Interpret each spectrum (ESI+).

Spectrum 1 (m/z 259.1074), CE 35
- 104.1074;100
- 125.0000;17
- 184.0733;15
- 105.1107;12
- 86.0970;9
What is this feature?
Low-mass fragments fit 104.1074 C5H14NO+, 86.0970 C5H12N+. Tentative formulas, best first: C14H15N2O3+, score 0.82. The first would be C14H14N2O3 as [M+H]+. Retention time: 538 s.

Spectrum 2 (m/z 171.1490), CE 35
- 125.1075;100 C7H13N2+ (loss of C2H6O)
- 171.1493;60 C9H19N2O+ (precursor)
- 89.0715;31 C3H9N2O+ (loss of C6H10)
- 72.0451;20 C3H6NO+ (loss of C6H13N)
- 154.0864;11
- 126.0914;7 C7H12NO+ (loss of C2H7N)
- 126.0553;6
- 130.0499;5
- 142.0864;4
Identity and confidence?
C9H19N2O+; most likely C9H18N2O as [M+H]+. No structure assigned. The spectrum may be mixed. Retention time: 538 s.

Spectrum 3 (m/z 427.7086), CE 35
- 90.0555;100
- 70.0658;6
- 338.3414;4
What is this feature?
Low-mass fragments fit 90.0555 C3H8NO2+, 70.0658 C4H8N+. The spectrum may be mixed. Retention time: 544 s.

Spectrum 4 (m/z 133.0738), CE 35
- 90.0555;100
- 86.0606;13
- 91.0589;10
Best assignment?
Low-mass fragments fit 90.0555 C3H8NO2+, 86.0606 C4H8NO+. The spectrum may be mixed. Retention time: 545 s.

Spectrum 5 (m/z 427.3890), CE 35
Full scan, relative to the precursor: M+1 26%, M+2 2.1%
- 90.0554;100 C3H8NO2+
- 70.0658;9 C4H8N+
- 338.3415;5 C22H44NO+ (loss of C3H7NO2)
Which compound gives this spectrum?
Tentatively the lipid FA 22:1 amide of alanine (C25H47NO3, [M+NH4]+). Retention time: 546 s.

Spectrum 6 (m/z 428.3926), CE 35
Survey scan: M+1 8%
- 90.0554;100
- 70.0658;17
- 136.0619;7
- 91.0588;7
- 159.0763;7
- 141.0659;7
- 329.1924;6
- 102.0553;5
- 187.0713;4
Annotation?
Best ion formula, uncertain: C25H51N2O3+. The selected precursor is its M+1 isotope peak. Retention time: 546 s.

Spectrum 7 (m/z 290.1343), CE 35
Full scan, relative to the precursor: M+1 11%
- 148.0605;100 C5H10NO4+
- 115.0868;78 C5H11N2O+
- 84.0813;58 C5H10N+
- 219.0979;41 C8H15N2O5+ (loss of C3H5NO)
- 129.1023;36 C6H13N2O+
- 143.0815;35 C6H11N2O2+
- 102.0554;35 C4H8NO2+
- 173.0921;34 C7H13N2O3+
- 130.0500;30 C5H8NO3+
- 201.0869;22 C8H13N2O4+ (loss of C3H7NO2)
- 84.0449;17 C4H6NO+
- 155.0816;11 C7H11N2O2+
- 90.0556;9 C3H8NO2+
- 70.0658;7 C4H8N+
- 156.0654;7 C7H10NO3+
- 130.0862;5 C6H12NO2+
- 114.1416;4
- 70.0093;4
Which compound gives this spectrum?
[M+H]+ of C11H19N3O6; a weak lead is Ala-Ala-Glu, CC(N)C(=O)NC(C)C(=O)NC(CCC(=O)O)C(=O)O or something close to it. Retention time: 547 s.
Candidates for C11H19N3O6 [M+H]+, with the chance of each: Ala-Ala-Glu, CC(N)C(=O)NC(C)C(=O)NC(CCC(=O)O)C(=O)O, p=64%; other, p=36%

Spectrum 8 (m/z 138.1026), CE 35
- 95.0608;100 C5H7N2+ (loss of C2H5N)
- 138.1027;66 C7H12N3+ (precursor)
- 75.0633;6
- 109.0637;5
- 83.0608;4 C4H7N2+ (loss of C3H5N)
What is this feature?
C7H12N3+; most likely C7H11N3 as [M+H]+. No structure assigned. This scan alone may not settle the call. Retention time: 547 s.

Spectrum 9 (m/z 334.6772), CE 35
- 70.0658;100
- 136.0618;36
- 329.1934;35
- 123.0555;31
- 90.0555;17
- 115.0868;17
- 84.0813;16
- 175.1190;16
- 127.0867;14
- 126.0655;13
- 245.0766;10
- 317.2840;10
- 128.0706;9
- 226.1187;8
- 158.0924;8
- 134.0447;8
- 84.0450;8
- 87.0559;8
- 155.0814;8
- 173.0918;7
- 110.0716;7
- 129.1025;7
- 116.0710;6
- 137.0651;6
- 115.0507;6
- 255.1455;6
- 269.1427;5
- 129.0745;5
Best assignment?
Low-mass fragments fit 129.1025 C6H13N2O+, 128.0706 C6H10NO2+, 127.0867 C6H11N2O+, 123.0555 C6H7N2O+, 116.0710 C5H10NO2+, 115.0868 C5H11N2O+, 115.0507 C4H7N2O2+, 110.0716 C5H8N3+, 90.0555 C3H8NO2+, 87.0559 C3H7N2O+, 84.0813 C5H10N+, 84.0450 C4H6NO+, 70.0658 C4H8N+. Retention time: 548 s.

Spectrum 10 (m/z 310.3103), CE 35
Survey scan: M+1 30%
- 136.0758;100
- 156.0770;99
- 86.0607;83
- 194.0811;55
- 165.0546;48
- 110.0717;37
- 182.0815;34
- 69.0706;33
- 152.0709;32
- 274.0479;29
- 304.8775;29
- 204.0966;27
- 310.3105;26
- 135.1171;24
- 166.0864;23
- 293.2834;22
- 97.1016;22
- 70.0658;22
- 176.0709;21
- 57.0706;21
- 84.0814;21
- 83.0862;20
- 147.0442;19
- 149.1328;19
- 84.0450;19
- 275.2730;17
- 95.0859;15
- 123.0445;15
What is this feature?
Composition C20H40NO+; not identified further. Retention time: 548 s.

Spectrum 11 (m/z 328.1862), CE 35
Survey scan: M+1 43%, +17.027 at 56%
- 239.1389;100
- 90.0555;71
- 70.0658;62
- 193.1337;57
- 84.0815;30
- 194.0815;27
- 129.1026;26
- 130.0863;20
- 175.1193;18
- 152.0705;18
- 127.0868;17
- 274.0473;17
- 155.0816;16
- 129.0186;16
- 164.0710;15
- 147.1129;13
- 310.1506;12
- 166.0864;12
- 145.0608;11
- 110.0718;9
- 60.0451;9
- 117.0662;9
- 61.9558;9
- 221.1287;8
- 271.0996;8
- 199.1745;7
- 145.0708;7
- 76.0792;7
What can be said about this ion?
Low-mass fragments fit 155.0816 C7H11N2O2+, 152.0705 C8H10NO2+, 147.1129 C6H15N2O2+, 145.0608 C5H9N2O3+, 130.0863 C6H12NO2+, 129.1026 C6H13N2O+, 129.0186 C5H5O4+, 127.0868 C6H11N2O+, 117.0662 C4H9N2O2+, 110.0718 C5H8N3+, 90.0555 C3H8NO2+, 84.0815 C5H10N+, 70.0658 C4H8N+, 60.0451 C2H6NO+. Retention time: 548 s.

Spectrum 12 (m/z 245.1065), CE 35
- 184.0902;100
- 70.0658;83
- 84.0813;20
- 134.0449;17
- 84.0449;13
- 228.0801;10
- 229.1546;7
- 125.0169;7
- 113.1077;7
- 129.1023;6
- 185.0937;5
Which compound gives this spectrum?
Tentative formulas, best first: C9H17N4O2S+, score 0.88. The first would be C9H16N4O2S as [M+H]+. If C9H17N4O2S+: peaks explained: 228.0801 C9H14N3O2S+, 184.0902 C8H14N3S+, 129.1023 C6H13N2O+, 125.0169 C5H5N2S+, 113.1077 C6H13N2+, 84.0813 C5H10N+, 84.0449 C4H6NO+, 70.0658 C4H8N+. The spectrum may be mixed. Retention time: 549 s.

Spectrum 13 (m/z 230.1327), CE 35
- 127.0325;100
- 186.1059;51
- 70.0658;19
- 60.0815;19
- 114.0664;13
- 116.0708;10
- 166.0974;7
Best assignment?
Composition C9H17N4O3+; not identified further. The selected precursor is its M+1 isotope peak. The spectrum may be mixed. Retention time: 550 s.

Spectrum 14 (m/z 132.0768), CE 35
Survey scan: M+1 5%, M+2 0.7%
- 90.0555;100 C3H8NO2+ (loss of CH2N2)
- 132.0769;70 C4H10N3O2+ (precursor)
- 86.0605;6
- 87.0559;4 C3H7N2O+ (loss of CH3NO)
What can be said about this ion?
[M+H]+ of C4H9N3O2, probably Creatine, CN(CC(=O)O)C(=N)N. Retention time: 550 s.
Candidates for C4H9N3O2 [M+H]+, with the chance of each: Creatine, CN(CC(=O)O)C(=N)N, p=87%; other, p=13%

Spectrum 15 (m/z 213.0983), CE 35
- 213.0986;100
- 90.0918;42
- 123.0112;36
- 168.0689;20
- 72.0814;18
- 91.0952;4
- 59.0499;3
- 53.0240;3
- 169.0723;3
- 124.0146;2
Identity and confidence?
Composition C7H18NO4S+; not identified further. The selected precursor is its M+1 isotope peak. Retention time: 551 s.

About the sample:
Source: Bacteroides fragilis
Instrument: Thermo Q-Exactive HF
This injection: method: HILIC-HRMS; time: 24 h; treatment: 13C-labelled inulin tracer; material: microbial cells; strain: ATCC 25285
Study: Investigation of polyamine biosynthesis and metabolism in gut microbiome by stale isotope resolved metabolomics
